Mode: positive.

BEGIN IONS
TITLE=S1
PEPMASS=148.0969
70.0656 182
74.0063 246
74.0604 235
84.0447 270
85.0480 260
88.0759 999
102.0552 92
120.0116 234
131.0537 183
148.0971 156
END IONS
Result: Precursor loses C2H4O2 to 88.0759. Composition C6H14NO3+; not identified further. A better scan would help confirm this. Confidence 0.98. It comes off at 1.1 min.

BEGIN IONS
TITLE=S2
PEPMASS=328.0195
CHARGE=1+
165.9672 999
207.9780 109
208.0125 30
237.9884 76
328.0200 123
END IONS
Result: Precursor loses C6H10O5 to 165.9672. Candidate ion formulas, none certain: C10H12NNaO8P+ (score 0.58, explains 85%). Top candidate: [M+Na]+ of C10H12NO8P. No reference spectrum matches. It comes off at 1.1 min.

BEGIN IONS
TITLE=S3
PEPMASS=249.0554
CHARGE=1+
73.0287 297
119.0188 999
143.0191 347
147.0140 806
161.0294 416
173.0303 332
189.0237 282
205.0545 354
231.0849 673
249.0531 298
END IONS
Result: Low-mass fragments fit 73.0287 C3H5O2+. Formula: undetermined. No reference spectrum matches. It comes off at 1.4 min.

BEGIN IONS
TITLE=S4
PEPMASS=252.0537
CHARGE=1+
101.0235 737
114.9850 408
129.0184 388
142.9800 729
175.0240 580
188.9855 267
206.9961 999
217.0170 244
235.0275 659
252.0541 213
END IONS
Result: Precursor loses NH3 to 235.0275, H2O + NH3 to 217.0170, C2H7N to 206.9961. Ion C8H14NO6S+, likely [M+H]+ of C8H13NO6S; structure open. Confidence 0.87. It comes off at 1.5 min.
Candidates for C8H13NO6S [M+H]+, with the chance of each: 11% NCCSC(C(=O)O)C(CC(=O)O)C(=O)O (in silico) | 89% other

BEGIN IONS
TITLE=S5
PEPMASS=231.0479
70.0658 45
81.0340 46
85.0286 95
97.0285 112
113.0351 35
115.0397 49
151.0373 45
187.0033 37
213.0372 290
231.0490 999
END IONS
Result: Precursor loses H2O to 213.0372. Low-mass fragments fit 115.0397 C5H7O3+, 85.0286 C4H5O2+, 81.0340 C5H5O+. Formula: undetermined. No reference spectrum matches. It comes off at 2.2 min.

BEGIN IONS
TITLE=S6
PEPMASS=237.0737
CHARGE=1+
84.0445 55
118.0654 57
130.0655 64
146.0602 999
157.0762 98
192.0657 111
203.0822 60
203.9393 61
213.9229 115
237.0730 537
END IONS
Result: Low-mass fragments fit 157.0762 C10H9N2+, 130.0655 C9H8N+, 118.0654 C8H8N+. Formula: undetermined. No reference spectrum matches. It comes off at 2.9 min.

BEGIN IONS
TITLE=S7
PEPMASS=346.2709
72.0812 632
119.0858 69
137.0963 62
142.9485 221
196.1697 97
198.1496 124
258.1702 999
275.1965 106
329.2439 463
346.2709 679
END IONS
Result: Precursor loses NH3 to 329.2439. Tentative composition C17H36N3O4+. Confidence 0.51. It comes off at 4.8 min.

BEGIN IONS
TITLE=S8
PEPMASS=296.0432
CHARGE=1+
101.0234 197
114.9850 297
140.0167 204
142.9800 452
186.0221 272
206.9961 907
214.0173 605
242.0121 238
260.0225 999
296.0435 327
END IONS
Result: Precursor loses 2 H2O to 260.0225, 3 H2O to 242.0121. Ion C9H14NO8S+, likely [M+H]+ of C9H13NO8S; structure open. Confidence 0.83. It comes off at 6.2 min.
Candidates for C9H13NO8S [M+H]+, with the chance of each: 21% NC(CSC(C(=O)O)C(CC(=O)O)C(=O)O)C(=O)O (in silico) | 79% other

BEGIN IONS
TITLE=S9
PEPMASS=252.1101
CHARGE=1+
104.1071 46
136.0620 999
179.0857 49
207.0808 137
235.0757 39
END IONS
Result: [M+H]+ of C10H13N5O3; a weak lead is Deoxyadenosine, Nc1ncnc2c1ncn2C1CC(O)C(CO)O1 or something close to it. A better scan would help confirm this. Confidence 0.60. It comes off at 7.3 min.
Candidates for C10H13N5O3 [M+H]+, with the chance of each: 19% Deoxyadenosine, Nc1ncnc2c1ncn2C1CC(O)C(CO)O1 | 81% other

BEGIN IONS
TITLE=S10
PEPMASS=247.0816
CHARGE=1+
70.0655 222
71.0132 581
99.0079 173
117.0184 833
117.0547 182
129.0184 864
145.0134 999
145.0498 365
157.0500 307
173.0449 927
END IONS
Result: Low-mass fragments fit 173.0449 C7H9O5+, 145.0134 C5H5O5+, 129.0184 C5H5O4+. Formula: undetermined. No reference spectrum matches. It comes off at 7.4 min.

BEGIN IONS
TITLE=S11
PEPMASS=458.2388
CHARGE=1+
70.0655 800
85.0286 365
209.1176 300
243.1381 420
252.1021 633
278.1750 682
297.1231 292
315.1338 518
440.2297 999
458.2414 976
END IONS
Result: Precursor loses H2O to 440.2297, C6H12O6 to 278.1750. Ion C22H36NO9+, likely [M+H]+ of C22H35NO9; structure open. Confidence 0.81. It comes off at 7.5 min.

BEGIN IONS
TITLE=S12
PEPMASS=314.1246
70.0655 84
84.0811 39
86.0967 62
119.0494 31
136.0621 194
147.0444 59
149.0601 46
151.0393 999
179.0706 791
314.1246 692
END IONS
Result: Low-mass fragments fit 86.0967 C5H12N+, 70.0655 C4H8N+. Candidate ion formulas, none certain: C14H20NO7+ (score 0.65, explains 83%); C15H16N5O3+ (score 0.35, explains 87%). Top candidate: [M+H]+ of C14H19NO7. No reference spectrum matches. It comes off at 7.7 min.

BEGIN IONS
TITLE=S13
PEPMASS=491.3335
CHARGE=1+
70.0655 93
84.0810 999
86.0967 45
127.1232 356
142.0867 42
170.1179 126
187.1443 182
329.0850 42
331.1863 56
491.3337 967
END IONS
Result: Low-mass fragments fit 170.1179 C9H16NO2+, 127.1232 C7H15N2+, 84.0810 C5H10N+. Possible markers: 84.0810 (lysine or pipecolate immonium). Candidate ion formulas, none certain: C24H47N2O8+ (score 0.73, explains 96%). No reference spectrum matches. It comes off at 7.7 min.

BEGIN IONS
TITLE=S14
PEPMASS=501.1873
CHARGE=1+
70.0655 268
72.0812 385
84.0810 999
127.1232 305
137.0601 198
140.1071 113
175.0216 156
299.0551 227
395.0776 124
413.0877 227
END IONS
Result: Low-mass fragments fit 127.1232 C7H15N2+, 84.0810 C5H10N+, 72.0812 C4H10N+. Possible markers: 84.0810 (lysine or pipecolate immonium). Formula: undetermined. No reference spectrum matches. It comes off at 7.8 min.

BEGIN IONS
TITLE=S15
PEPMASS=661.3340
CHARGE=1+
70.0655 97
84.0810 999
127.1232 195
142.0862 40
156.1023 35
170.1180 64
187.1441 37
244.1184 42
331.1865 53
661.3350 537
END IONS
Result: Low-mass fragments fit 127.1232 C7H15N2+, 84.0810 C5H10N+, 70.0655 C4H8N+. Possible markers: 84.0810 (lysine or pipecolate immonium). Candidate ion formulas, none certain: C34H49N2O11+ (score 0.66, explains 93%). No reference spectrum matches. It comes off at 7.9 min.

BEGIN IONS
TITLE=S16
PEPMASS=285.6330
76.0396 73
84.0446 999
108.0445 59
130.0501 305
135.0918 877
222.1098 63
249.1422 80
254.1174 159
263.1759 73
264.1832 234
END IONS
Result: Low-mass fragments fit 84.0446 C4H6NO+, 76.0396 C2H6NO2+. Possible markers: 84.0446 (glutamate or glutamine fragment). Formula: undetermined. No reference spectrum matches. It comes off at 8.0 min.

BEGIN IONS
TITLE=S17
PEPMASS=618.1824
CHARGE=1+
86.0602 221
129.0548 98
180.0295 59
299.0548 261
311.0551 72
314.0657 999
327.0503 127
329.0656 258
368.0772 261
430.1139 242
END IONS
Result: Tentative composition C29H32NO14+. This ion alone may not settle the call. Confidence 0.69. It comes off at 8.1 min.

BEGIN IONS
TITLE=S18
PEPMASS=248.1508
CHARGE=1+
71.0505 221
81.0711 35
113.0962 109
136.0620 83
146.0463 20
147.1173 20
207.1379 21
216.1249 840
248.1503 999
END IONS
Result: Precursor loses CH4O to 216.1249. Ion C12H18N5O+, likely [M+H]+ of C12H17N5O; structure open. Class: Imidazopyrimidines. Confidence 0.76. It comes off at 8.2 min.
Candidates for C12H17N5O [M+H]+, with the chance of each: 13% N-(3-methoxycyclohexyl)-7H-purin-6-amine, COC1CCCC(Nc2ncnc3nc[nH]c23)C1 | 8% N-(3-methoxy-2,2-dimethylcyclobutyl)-7H-purin-6-amine, COC1CC(Nc2ncnc3nc[nH]c23)C1(C)C | 79% other

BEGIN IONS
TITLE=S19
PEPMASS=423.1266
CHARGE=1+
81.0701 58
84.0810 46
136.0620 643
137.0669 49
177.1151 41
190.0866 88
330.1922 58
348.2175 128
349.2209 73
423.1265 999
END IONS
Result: Low-mass fragments fit 136.0620 C5H6N5+, 84.0810 C5H10N+, 81.0701 C6H9+. Possible markers: 136.0620 (protonated adenine). Candidate ion formulas, none certain: C16H19N6O8+ (score 0.10, explains 71%). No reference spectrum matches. It comes off at 8.4 min.

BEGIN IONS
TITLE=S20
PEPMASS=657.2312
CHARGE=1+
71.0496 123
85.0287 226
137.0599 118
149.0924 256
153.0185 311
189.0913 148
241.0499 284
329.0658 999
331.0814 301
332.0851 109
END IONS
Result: Low-mass fragments fit 149.0924 C5H13N2O3+, 85.0287 C4H5O2+, 71.0496 C4H7O+. Formula: undetermined. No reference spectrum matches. It comes off at 8.6 min.

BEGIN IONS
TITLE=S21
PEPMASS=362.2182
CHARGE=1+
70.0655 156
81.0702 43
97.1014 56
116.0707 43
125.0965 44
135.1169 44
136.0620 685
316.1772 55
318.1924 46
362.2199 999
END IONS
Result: Low-mass fragments fit 136.0620 C5H6N5+, 97.1014 C7H13+, 70.0655 C4H8N+. Possible markers: 136.0620 (protonated adenine), 70.0655 (proline immonium). Formula: undetermined. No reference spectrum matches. It comes off at 8.8 min.

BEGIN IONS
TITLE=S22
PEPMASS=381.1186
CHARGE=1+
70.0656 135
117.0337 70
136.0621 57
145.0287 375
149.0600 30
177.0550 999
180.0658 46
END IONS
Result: Low-mass fragments fit 136.0621 C5H6N5+, 70.0656 C4H8N+. Formula: undetermined. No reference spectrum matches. It comes off at 8.9 min.

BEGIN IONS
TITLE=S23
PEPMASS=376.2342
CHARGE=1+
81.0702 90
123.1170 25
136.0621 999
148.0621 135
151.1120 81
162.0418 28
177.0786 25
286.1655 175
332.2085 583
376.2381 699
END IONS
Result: Low-mass fragments fit 148.0621 C6H6N5+, 136.0621 C5H6N5+, 81.0702 C6H9+. Possible markers: 136.0621 (protonated adenine). Candidate ion formulas, none certain: C19H30N5O3+ (score 0.20, explains 92%). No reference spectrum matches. It comes off at 8.9 min.

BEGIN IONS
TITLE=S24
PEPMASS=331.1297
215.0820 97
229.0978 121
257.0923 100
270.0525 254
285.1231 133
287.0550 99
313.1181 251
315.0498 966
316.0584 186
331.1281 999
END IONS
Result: Likely metal adduct ion. Confidence 0.62. It comes off at 9.1 min.

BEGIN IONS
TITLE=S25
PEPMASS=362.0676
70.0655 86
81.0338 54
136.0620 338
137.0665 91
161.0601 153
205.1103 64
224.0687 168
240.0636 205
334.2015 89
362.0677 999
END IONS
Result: Low-mass fragments fit 136.0620 C5H6N5+, 81.0338 C5H5O+, 70.0655 C4H8N+. Possible markers: 136.0620 (protonated adenine), 70.0655 (proline immonium). Formula: undetermined. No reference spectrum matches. It comes off at 9.2 min.

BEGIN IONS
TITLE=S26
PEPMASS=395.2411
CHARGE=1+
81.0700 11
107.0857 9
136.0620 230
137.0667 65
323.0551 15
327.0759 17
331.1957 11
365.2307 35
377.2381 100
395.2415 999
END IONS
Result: Precursor loses CH2O to 365.2307. Low-mass fragments fit 136.0620 C5H6N5+. Possible markers: 136.0620 (protonated adenine). Formula: undetermined. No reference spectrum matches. It comes off at 9.2 min.

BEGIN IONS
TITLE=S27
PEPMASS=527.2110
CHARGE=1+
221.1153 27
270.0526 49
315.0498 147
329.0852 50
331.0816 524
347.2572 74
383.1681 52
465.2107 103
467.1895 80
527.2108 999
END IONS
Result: Precursor loses C2H4O2 to 467.1895. Candidate ion formulas, none certain: C29H35O7S+ (score 0.17, explains 90%). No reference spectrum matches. It comes off at 9.4 min.

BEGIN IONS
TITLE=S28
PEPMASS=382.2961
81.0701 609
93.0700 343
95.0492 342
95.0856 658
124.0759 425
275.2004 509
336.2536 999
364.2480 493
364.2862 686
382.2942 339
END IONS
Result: Precursor loses H2O to 364.2862, C2H6O to 336.2536. Composition C22H40NO4+; not identified further. A better scan would help confirm this. Confidence 0.93. It comes off at 9.5 min.

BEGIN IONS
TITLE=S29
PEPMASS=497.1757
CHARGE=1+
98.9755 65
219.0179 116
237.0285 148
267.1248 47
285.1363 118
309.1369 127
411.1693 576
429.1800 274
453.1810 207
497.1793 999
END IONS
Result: Formula: undetermined. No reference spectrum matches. It comes off at 9.6 min.

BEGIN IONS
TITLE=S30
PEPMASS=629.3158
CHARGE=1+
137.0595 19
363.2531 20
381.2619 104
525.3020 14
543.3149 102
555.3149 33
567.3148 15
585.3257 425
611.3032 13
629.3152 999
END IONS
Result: Precursor loses CO2 to 585.3257, C3H2O3 to 543.3149. Tentative composition C31H49O13+. This ion alone may not settle the call. Confidence 0.56. It comes off at 10.0 min.

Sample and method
Source given for the study: Solanum lycopersicum
Instrument: Q Exactive
Method: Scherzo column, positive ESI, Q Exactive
Extract: methanol-water (1:1)
Dataset: Tomato Endophyte Positive Mode
Keywords: Tomato, Endophyte
